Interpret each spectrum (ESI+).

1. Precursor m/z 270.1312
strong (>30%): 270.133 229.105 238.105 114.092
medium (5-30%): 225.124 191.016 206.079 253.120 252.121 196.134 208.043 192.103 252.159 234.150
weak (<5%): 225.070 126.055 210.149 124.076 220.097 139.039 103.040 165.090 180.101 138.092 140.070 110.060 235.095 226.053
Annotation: Candidate ion formulas, none certain: C11H21NNaO5+ 0.26. Neutral losses: H2O to 252.121, CH4O to 238.105. Fragments with one fitting formula: 114.092 C6H12NO+, 103.040 C4H7O3+. Elutes at 2.7 min.

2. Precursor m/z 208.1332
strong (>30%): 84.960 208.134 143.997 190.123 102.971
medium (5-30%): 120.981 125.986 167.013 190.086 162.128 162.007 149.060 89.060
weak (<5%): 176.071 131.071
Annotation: Best ion formula, uncertain: C12H18NO2+. The call may need more than this one scan. Some main peaks are unassigned, so the spectrum may be mixed. Elutes at 2.9 min.

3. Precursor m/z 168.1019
strong (>30%): 168.102 [C9H14NO2+ (precursor)] 150.091 [C9H12NO+]
medium (5-30%): 154.050 84.960 126.092 [C7H12NO+] 102.971 109.065 [C7H9O+] 120.981 122.097 [C8H12N+] 108.045 [C6H6NO+]
weak (<5%): 136.039 108.081 [C7H10N+] 85.964 126.055 [C6H8NO2+] 123.081 [C8H11O+] 84.045 [C4H6NO+] 110.060 [C6H8NO+] 111.081 [C7H11O+] 98.060 [C5H8NO+] 140.107 [C8H14NO+] 140.082 143.997 80.050 [C5H6N+] 124.076 [C7H10NO+] 138.055 [C7H8NO2+] 103.974 95.086 [C7H11+] 94.066 [C6H8N+]
Annotation: Ion C9H14NO2+, likely [M+H]+ of C9H13NO2; structure open. Estimated probability 0.75. Elutes at 2.4 min.

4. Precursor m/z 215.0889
strong (>30%): 215.090 [C8H16NaO5+ (precursor)]
medium (5-30%): 95.050 [C6H7O+] 141.055 [C7H9O3+] 133.101 179.107
weak (<5%): 197.118 109.065 [C7H9O+] 198.113 155.071 [C8H11O3+] 180.103 123.081 [C8H11O+] 109.101 119.086 137.060 [C8H9O2+] 107.086 [C8H11+] 112.076 170.117 111.045 [C6H7O2+] 95.086 [C7H11+] 126.092 139.076 [C8H11O2+] 117.070 141.065 84.960 85.066 [C5H9O+] 183.065 151.076 93.070 [C7H9+]
Annotation: Best ion formula, uncertain: C8H16NaO5+. Estimated probability 0.88. Elutes at 2.5 min.

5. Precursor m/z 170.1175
strong (>30%): 170.118 [C9H16NO2+ (precursor)]
medium (5-30%): 138.055 110.060 [C6H8NO+] 152.107 [C9H14NO+] 128.071 [C6H10NO2+] 111.045 [C6H7O2+]
weak (<5%): 86.097 [C5H12N+] 152.070 124.112 [C8H14N+] 112.076 [C6H10NO+] 146.961 96.045 [C5H6NO+] 128.951 82.066 [C5H8N+] 124.076 [C7H10NO+] 83.050 [C5H7O+] 142.086 [C7H12NO2+] 111.081 [C7H11O+] 110.097 [C7H12N+] 100.076 [C5H10NO+] 125.060 [C7H9O2+] 93.058 84.045 [C4H6NO+] 96.081 [C6H10N+] 92.050 [C6H6N+] 86.061 [C4H8NO+]
Annotation: The ion is C9H16NO2+. Estimated probability 0.99. Elutes at 2.7 min.

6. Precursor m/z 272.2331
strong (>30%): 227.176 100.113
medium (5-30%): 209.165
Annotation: Candidate ion formulas, none certain: C14H30N3O2+ 0.78. Top candidate: [M+H]+ of C14H29N3O2. Under C14H30N3O2+: fragments: 227.176 C12H23N2O2+, 209.165 C12H21N2O+, 100.113 C6H14N+. Neutral losses: C2H7N to 227.176. Elutes at 3.0 min.

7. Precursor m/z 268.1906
strong (>30%): 268.191 [C15H26NO3+ (precursor)]
medium (5-30%): 250.180 [C15H24NO2+]
weak (<5%): 251.138 250.106 127.039 [C6H7O3+] 236.092 100.112 [C6H14N+] 250.147 101.060 [C5H9O2+] 208.145 187.060 227.176 223.144 141.054 [C7H9O3+] 169.050 84.081 [C5H10N+] 190.086 99.044 [C5H7O2+] 232.133 208.097 154.086 [C8H12NO2+] 107.086 [C8H11+] 209.164 206.118 [C12H16NO2+] 201.076 208.169 [C13H22NO+] 81.070 [C6H9+] 129.055 [C6H9O3+]
Annotation: Ion C15H26NO3+, likely [M+H]+ of C15H25NO3; structure open. Estimated probability 0.74. Elutes at 2.9 min.

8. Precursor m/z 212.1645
strong (>30%): 212.165 [C12H22NO2+ (precursor)] 194.154 [C12H20NO+]
medium (5-30%): 152.071 180.065
weak (<5%): 176.143 [C12H18N+] 109.102 [C8H13+] 194.117 149.133 [C11H17+] 166.159 [C11H20N+] 88.953 126.092 [C7H12NO+] 124.076 [C7H10NO+] 152.106 [C9H14NO+] 180.101 95.086 [C7H11+] 167.106 [C10H15O2+] 170.100 154.086 [C8H12NO2+] 110.060 [C6H8NO+]
Annotation: Ion C12H22NO2+, likely [M+H]+ of C12H21NO2; structure open. Estimated probability 0.81. Elutes at 3.4 min.

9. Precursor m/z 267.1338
strong (>30%): 267.134 [C13H19N2O4+ (precursor)]
medium (5-30%): 250.106 249.125 [C13H17N2O3+] 111.044 [C6H7O2+] 235.107 [C12H15N2O3+] 222.113 [C12H16NO3+] 232.097 [C13H14NO3+] 204.102 [C12H14NO2+] 154.086 [C8H12NO2+] 208.097 [C11H14NO3+]
weak (<5%): 249.160 138.091 [C8H12NO+] 124.076 [C7H10NO+] 180.102 [C10H14NO2+] 151.062 114.092 [C6H12NO+] 225.123 [C11H17N2O3+] 207.114 125.060 [C7H9O2+] 221.129 [C12H17N2O2+] 239.141 203.106 112.076 [C6H10NO+] 97.065 [C6H9O+] 162.092 [C10H12NO+] 223.143 107.086 [C8H11+] 136.076 [C8H10NO+]
Annotation: The ion is C13H19N2O4+. Estimated probability 0.99. Elutes at 2.6 min.

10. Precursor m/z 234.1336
strong (>30%): 202.107 [C9H16NO4+] 110.060 [C6H8NO+] 128.071 [C6H10NO2+] 152.071 [C8H10NO2+] 114.055 [C5H8NO2+]
medium (5-30%): 170.081 [C8H12NO3+] 142.086 [C7H12NO2+] 111.044 [C6H7O2+] 87.045 [C4H7O2+] 116.071 [C5H10NO2+] 160.097 [C7H14NO3+] 83.050 [C5H7O+] 143.070 [C7H11O3+] 184.097 [C9H14NO3+] 86.061 [C4H8NO+] 84.045 [C4H6NO+] 101.060 [C5H9O2+] 125.060 [C7H9O2+] 126.055 [C6H8NO2+] 144.066 [C6H10NO3+] 100.076 [C5H10NO+] 140.071 [C7H10NO2+] 99.045 [C5H7O2+] 124.076 [C7H10NO+] 112.076 [C6H10NO+] 98.060 [C5H8NO+] 216.124 [C10H18NO4+] 97.065 [C6H9O+]
Annotation: [M+H]+ of C10H19NO5; a weak lead is N-(4-hydroxy-5,6-dimethoxy-2-methyloxan-3-yl)acetamide, COC1OC(C)C(NC(C)=O)C(O)C1OC or something close to it. Class: Organooxygen compounds. Estimated probability 0.51. Elutes at 2.6 min.

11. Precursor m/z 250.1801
strong (>30%): 250.181 [C15H24NO2+ (precursor)]
medium (5-30%): 91.055 [C7H7+]
weak (<5%): 158.117 [C8H16NO2+] 232.135 232.115 113.060 [C6H9O2+] 204.139 [C13H18NO+] 233.099 208.134 [C12H18NO2+] 188.144 [C13H18N+] 232.096 107.086 [C8H11+] 218.080 173.081 176.107 [C11H14NO+] 205.099 83.050 [C5H7O+] 218.059 214.122 97.065 [C6H9O+] 218.117 222.113 174.091 162.091 [C10H12NO+] 81.034 [C5H5O+] 183.065 145.050 190.123 [C12H16NO+]
Annotation: Ion C15H24NO2+, likely [M+H]+ of C15H23NO2; structure open. Estimated probability 0.84. Elutes at 3.3 min.

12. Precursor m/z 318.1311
strong (>30%): 318.132 [C15H21NNaO5+ (precursor)]
medium (5-30%): 242.115 [C13H17NNaO2+] 274.141 [C14H21NNaO3+]
weak (<5%): 265.108 [C14H17O5+] 283.117 300.162 274.183 274.175 219.101 300.197
Annotation: Ion C15H21NNaO5+, likely [M+Na]+ of C15H21NO5; structure open. Estimated probability 0.72. Elutes at 3.3 min.

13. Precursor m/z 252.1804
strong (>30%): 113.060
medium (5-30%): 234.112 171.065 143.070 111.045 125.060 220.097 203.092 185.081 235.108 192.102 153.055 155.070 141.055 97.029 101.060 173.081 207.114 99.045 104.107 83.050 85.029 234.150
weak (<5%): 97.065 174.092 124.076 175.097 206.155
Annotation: Candidate ion formulas, none certain: C11H26NO5+ 0.24. Fragments with one fitting formula: 104.107 C5H14NO+. Elutes at 2.7 min.

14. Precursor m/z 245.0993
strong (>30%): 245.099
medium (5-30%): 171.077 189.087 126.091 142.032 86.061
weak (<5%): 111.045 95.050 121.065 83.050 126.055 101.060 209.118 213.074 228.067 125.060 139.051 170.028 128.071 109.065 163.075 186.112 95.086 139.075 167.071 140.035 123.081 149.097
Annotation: Candidate ion formulas, none certain: C7H13N6O4+ 0.79. Top candidate: [M+H]+ of C7H12N6O4. Under C7H13N6O4+: fragment formulas: 213.074 C6H9N6O3+, 86.061 C4H8NO+. Neutral losses: CH4O to 213.074. Elutes at 2.6 min.

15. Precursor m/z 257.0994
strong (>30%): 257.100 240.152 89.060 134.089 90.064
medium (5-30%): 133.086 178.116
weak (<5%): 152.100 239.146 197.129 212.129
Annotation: Fragments with one fitting formula: 133.086 C6H13O3+, 89.060 C4H9O2+. Elutes at 2.5 min.

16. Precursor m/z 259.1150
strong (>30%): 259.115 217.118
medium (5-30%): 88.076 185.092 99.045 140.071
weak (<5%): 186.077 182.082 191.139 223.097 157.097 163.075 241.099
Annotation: Fragments with one fitting formula: 140.071 C7H10NO2+. Elutes at 2.9 min.

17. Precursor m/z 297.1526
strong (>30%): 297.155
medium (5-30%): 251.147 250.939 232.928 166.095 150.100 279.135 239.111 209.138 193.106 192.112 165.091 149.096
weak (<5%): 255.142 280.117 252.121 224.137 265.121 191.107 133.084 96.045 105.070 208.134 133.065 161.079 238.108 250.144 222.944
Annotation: Best ion formula, uncertain: C15H22NO5+. What was isolated is the M+1 isotope of that ion. Elutes at 3.3 min.

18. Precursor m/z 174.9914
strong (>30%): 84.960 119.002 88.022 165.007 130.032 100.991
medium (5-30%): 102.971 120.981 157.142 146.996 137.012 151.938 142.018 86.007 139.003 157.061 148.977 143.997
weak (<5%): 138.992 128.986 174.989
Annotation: Likely calcium adduct ion: CaC4H7O5+. Estimated probability 0.83. Elutes at 0.9 min.

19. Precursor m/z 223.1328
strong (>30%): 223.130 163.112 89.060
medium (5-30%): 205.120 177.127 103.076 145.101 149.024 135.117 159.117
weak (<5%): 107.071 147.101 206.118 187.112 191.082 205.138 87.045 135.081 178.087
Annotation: Neutral losses: CH2O2 to 177.127, C2H4O2 to 163.112. Fragments with one fitting formula: 163.112 C11H15O+, 159.117 C12H15+, 145.101 C11H13+, 135.117 C10H15+, 103.076 C5H11O2+, 89.060 C4H9O2+. Elutes at 3.2 min.

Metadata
Source given for the study: environmental samples
Mass spectrometer: Q Exactive
Method: acidic mobile phase
Setting: surface seawater, pier
Material: seawater dissolved organic matter
Dataset: 2D-DOM I
